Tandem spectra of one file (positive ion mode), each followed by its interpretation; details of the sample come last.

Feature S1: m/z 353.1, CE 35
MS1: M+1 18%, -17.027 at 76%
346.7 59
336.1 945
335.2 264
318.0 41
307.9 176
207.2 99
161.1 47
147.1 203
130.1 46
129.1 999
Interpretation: Tentative composition C16H21N2O7+. The call may need more than this one scan. Eluted at 23.4 min.

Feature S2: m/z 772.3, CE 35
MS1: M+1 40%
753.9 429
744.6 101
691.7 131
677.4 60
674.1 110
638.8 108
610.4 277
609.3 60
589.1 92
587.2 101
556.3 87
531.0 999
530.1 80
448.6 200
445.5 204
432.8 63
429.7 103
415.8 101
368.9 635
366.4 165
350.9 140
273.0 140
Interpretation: Tentative composition C34H46NO19+. A better scan would help confirm this. Eluted at 23.4 min.

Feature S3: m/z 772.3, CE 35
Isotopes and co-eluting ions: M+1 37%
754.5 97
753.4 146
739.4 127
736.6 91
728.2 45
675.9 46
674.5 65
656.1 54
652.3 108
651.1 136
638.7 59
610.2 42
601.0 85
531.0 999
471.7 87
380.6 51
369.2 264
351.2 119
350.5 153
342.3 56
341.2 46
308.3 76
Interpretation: [M+NH4]+ of C34H42O19; a weak lead is 3',6-Disinapoylsucrose, COc1cc(C=CC(=O)OCC2OC(OC3(CO)OC(CO)C(O)C3OC(=O)C=Cc3cc(OC)c(O)c(OC)c3)C(O)C(O)C2O)cc(OC)c1O or something close to it. A better scan would help confirm this. Eluted at 23.4 min.
Chance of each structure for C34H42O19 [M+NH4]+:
- 3',6-Disinapoylsucrose, COc1cc(C=CC(=O)OCC2OC(OC3(CO)OC(CO)C(O)C3OC(=O)C=Cc3cc(OC)c(O)c(OC)c3)C(O)C(O)C2O)cc(OC)c1O (0.53)
- Sibiricose A4, COc1cc(C=CC(=O)OC2C(CO)OC(OC3(CO)OC(CO)C(O)C3OC(=O)C=Cc3cc(OC)c(O)c(OC)c3)C(O)C2O)cc(OC)c1O (0.03)
- other (0.44)

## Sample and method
Study organism: Brassica oleracea var. capitata
MS platform: LTQ-FT (Thermo Fisher Scientific)
This injection: cultivar: Satsukiou; tissue: leaf; organism: Brassica oleracea var. capitata
Project: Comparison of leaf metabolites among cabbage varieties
